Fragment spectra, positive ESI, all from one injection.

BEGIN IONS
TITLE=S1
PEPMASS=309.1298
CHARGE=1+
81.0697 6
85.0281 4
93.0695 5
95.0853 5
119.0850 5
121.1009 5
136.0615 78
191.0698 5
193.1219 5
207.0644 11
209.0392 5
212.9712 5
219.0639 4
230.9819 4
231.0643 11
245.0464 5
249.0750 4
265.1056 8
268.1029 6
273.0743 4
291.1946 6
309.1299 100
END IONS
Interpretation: C12H17N6O4+; most likely C12H16N6O4 as [M+H]+. No structure assigned. This scan alone may not settle the call. Confidence 0.74. Elutes at 0.4 min.
Fragment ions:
  m/z 81.0697 C6H9+
  m/z 85.0281 C4H5O2+
  m/z 93.0695 C7H9+
  m/z 95.0853 C7H11+
  m/z 136.0615 C5H6N5+
  m/z 268.1029 C10H14N5O4+
  m/z 309.1299 precursor
Candidates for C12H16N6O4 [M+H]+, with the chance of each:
  NECA, CCNC(=O)C1OC(n2cnc3c(N)ncnc32)C(O)C1O, p=0.22
  other, p=0.78

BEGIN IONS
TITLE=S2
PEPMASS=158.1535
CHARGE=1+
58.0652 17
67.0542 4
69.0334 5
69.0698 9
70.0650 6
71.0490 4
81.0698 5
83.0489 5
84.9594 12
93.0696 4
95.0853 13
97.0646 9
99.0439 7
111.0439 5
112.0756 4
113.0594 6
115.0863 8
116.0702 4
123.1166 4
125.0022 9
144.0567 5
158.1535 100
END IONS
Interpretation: The ion is C9H20NO+. Elutes at 0.4 min.

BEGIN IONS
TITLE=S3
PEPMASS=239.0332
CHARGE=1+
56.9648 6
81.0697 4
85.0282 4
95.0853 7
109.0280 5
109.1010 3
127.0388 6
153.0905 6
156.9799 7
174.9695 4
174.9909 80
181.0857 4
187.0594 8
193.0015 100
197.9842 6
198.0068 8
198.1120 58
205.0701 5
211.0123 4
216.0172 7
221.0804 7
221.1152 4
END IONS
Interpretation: Likely metal adduct ion. Confidence 0.54. Elutes at 0.4 min.

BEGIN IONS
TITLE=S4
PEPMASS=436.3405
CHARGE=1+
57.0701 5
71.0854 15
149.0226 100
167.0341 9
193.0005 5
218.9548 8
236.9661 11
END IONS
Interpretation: C26H46NO4+; most likely C26H42O4 as [M+NH4]+. No structure assigned. Likely class: Benzene and substituted derivatives. Confidence 0.92. Elutes at 0.4 min.
Fragment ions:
  m/z 57.0701 C4H9+
  m/z 71.0854 C5H11+
  m/z 149.0226 C8H5O3+
  m/z 167.0341 C8H7O4+
Candidates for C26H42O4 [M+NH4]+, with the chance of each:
  Dinonyl phthalate, CCCCCCCCCOC(=O)c1ccccc1C(=O)OCCCCCCCCC, p=0.11
  Octyl decyl phthalate, CCCCCCCCCCOC(=O)c1ccccc1C(=O)OCCCCCCCC, p=0.05
  1-O-heptyl 2-O-undecyl benzene-1,2-dicarboxylate, CCCCCCCCCCCOC(=O)c1ccccc1C(=O)OCCCCCCC, p=0.04
  bis(2-ethylheptyl) benzene-1,2-dicarboxylate, CCCCCC(CC)COC(=O)c1ccccc1C(=O)OCC(CC)CCCCC, p=0.03
  other, p=0.77

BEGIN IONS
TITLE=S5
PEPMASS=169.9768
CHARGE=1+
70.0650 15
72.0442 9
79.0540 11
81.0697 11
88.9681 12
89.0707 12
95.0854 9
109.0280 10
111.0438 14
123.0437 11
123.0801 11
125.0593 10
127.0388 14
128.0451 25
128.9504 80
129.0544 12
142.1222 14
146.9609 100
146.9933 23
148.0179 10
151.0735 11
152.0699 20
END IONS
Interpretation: Probably not a sample metabolite as such: iron adduct ion, FeC4H6N2O2+. Confidence 0.95. Elutes at 0.5 min.

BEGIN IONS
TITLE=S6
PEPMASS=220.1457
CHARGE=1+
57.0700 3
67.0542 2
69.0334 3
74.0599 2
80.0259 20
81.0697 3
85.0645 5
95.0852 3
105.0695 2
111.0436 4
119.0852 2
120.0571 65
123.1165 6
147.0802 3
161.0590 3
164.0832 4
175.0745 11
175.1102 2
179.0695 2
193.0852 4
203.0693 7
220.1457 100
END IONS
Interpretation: C11H23ClNO+; most likely C11H22ClNO as [M+H]+. No structure assigned. Confidence 0.80. Elutes at 0.4 min.
Fragment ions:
  m/z 57.0700 C4H9+
  m/z 69.0334 C4H5O+
  m/z 80.0259 C2H7ClN+
  m/z 81.0697 C6H9+
  m/z 85.0645 C5H9O+
  m/z 95.0852 C7H11+
  m/z 120.0571 C5H11ClN+
  m/z 123.1165 C9H15+
  m/z 164.0832 C7H15ClNO+
  m/z 220.1457 precursor
Candidates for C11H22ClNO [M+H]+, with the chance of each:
  CC1(C)CC(O)CC(C)(C)N1CCCl (in silico), p=0.21
  other, p=0.79

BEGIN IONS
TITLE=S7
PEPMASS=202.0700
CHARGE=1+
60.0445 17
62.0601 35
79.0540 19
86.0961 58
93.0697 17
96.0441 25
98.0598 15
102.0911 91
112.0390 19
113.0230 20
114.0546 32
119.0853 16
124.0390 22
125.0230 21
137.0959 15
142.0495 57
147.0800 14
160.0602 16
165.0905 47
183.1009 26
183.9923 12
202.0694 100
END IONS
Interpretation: Ion formula probably C8H12NO5+. Confidence 0.79. Elutes at 0.5 min.
Fragment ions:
  m/z 60.0445 C2H6NO+
  m/z 62.0601 C2H8NO+
  m/z 79.0540 C6H7+
  m/z 86.0961 C5H12N+
  m/z 93.0697 C7H9+
  m/z 96.0441 C5H6NO+
  m/z 98.0598 C5H8NO+
  m/z 102.0911 C5H12NO+
  m/z 112.0390 C5H6NO2+
  m/z 113.0230 C5H5O3+
  m/z 114.0546 C5H8NO2+
  m/z 124.0390 C6H6NO2+
  m/z 125.0230 C6H5O3+
  m/z 142.0495 C6H8NO3+
  m/z 160.0602 C6H10NO4+
  m/z 202.0694 precursor
Candidates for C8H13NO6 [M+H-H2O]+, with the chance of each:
  CC(=O)NC1C(=O)OC(CO)C(O)C1O, p=0.17
  other, p=0.83

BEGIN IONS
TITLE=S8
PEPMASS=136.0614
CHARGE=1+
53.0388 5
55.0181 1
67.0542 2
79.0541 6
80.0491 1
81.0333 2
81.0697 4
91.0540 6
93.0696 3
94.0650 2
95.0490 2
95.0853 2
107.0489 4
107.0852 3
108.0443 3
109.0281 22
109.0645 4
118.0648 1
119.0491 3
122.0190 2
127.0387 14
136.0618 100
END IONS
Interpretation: Ion formula probably C5H6N5+. Elutes at 0.5 min.

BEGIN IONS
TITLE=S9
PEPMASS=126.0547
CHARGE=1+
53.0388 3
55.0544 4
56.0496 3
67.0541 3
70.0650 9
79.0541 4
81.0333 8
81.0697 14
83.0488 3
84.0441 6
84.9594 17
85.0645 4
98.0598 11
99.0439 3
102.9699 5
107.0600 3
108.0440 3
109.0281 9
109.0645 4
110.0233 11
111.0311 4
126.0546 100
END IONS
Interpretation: The ion is C6H8NO2+. Confidence 1.00. Elutes at 0.5 min.
Fragment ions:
  m/z 53.0388 C4H5+
  m/z 55.0544 C4H7+
  m/z 56.0496 C3H6N+
  m/z 67.0541 C5H7+
  m/z 70.0650 C4H8N+
  m/z 81.0333 C5H5O+
  m/z 83.0488 C5H7O+
  m/z 84.0441 C4H6NO+
  m/z 98.0598 C5H8NO+
  m/z 99.0439 C5H7O2+
  m/z 108.0440 C6H6NO+
  m/z 109.0281 C6H5O2+
  m/z 110.0233 C5H4NO2+
  m/z 111.0311 C5H5NO2+•
  m/z 126.0546 precursor

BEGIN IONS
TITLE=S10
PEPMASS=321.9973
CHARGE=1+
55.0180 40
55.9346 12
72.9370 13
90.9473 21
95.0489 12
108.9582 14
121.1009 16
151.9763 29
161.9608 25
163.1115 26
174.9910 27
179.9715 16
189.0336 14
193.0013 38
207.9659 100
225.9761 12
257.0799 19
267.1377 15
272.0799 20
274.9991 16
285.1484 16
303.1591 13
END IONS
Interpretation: Probably not a sample metabolite as such: iron adduct ion, FeC9H14O9+. Confidence 0.65. Elutes at 0.4 min.

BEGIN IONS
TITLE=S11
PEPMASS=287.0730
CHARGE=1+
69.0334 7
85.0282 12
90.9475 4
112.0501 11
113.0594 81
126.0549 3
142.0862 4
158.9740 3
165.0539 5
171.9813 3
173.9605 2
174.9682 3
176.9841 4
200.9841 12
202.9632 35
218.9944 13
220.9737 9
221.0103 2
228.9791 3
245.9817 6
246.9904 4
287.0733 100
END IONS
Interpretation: Ion formula probably C10H16NaO8+. This ion alone may not settle the call. Confidence 0.62. Elutes at 0.5 min.
Fragment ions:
  m/z 69.0334 C4H5O+
  m/z 85.0282 C4H5O2+
  m/z 113.0594 C6H9O2+
  m/z 165.0539 C9H9O3+
  m/z 287.0733 precursor

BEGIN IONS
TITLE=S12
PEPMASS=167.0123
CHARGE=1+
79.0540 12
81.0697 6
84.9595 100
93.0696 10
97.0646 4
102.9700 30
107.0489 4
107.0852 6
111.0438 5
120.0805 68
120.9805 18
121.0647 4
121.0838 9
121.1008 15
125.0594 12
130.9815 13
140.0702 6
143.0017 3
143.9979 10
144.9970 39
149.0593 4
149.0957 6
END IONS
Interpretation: Likely inorganic or metal-containing ion. This scan alone may not settle the call. Confidence 0.78. Elutes at 0.5 min.

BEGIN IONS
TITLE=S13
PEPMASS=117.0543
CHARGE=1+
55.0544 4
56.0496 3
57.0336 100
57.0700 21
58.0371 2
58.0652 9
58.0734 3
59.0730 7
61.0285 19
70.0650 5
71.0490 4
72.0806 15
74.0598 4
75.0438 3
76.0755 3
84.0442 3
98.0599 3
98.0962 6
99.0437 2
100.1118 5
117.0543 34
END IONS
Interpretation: C5H9O3+; most likely C5H8O3 as [M+H]+. No structure assigned. Confidence 0.84. Elutes at 0.4 min.
Fragment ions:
  m/z 55.0544 C4H7+
  m/z 57.0336 C3H5O+
  m/z 61.0285 C2H5O2+
  m/z 71.0490 C4H7O+
  m/z 117.0543 precursor

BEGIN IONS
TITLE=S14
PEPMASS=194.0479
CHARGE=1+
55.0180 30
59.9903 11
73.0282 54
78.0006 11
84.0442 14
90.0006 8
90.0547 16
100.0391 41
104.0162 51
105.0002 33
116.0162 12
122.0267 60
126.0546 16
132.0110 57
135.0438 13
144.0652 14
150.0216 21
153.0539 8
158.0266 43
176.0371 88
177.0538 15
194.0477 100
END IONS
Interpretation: Ion formula probably C6H12NO4S+. Confidence 0.59. Elutes at 0.4 min.
Fragment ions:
  m/z 55.0180 C3H3O+
  m/z 59.9903 CH2NS+
  m/z 73.0282 C3H5O2+
  m/z 78.0006 CH4NOS+
  m/z 84.0442 C4H6NO+
  m/z 90.0006 C2H4NOS+
  m/z 90.0547 C3H8NO2+
  m/z 100.0391 C4H6NO2+
  m/z 104.0162 C3H6NOS+
  m/z 105.0002 C3H5O2S+
  m/z 116.0162 C4H6NOS+
  m/z 122.0267 C3H8NO2S+
  m/z 126.0546 C6H8NO2+
  m/z 132.0110 C4H6NO2S+
  m/z 144.0652 C6H10NO3+
  m/z 150.0216 C4H8NO3S+
  m/z 158.0266 C6H8NO2S+
  m/z 176.0371 C6H10NO3S+
  m/z 194.0477 precursor

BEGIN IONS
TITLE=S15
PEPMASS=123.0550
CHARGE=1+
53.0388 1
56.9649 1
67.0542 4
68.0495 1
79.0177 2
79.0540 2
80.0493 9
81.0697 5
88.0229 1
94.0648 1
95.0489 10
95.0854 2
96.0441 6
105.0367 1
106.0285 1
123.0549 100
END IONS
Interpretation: The ion is C6H7N2O+. Likely class: Pyridines and derivatives. Confidence 1.00. Elutes at 0.4 min.
Fragment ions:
  m/z 53.0388 C4H5+
  m/z 67.0542 C5H7+
  m/z 68.0495 C4H6N+
  m/z 79.0177 C5H3O+
  m/z 80.0493 C5H6N+
  m/z 96.0441 C5H6NO+
  m/z 106.0285 C6H4NO+
  m/z 123.0549 precursor

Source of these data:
Species: Alternaria
Instrument: Q Exactive
Method: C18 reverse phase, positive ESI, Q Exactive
Time: 3 weeks
Extract: ethyl acetate
Material: fungal culture extract
Dataset: Chemical and Genetic Fungal Diversity
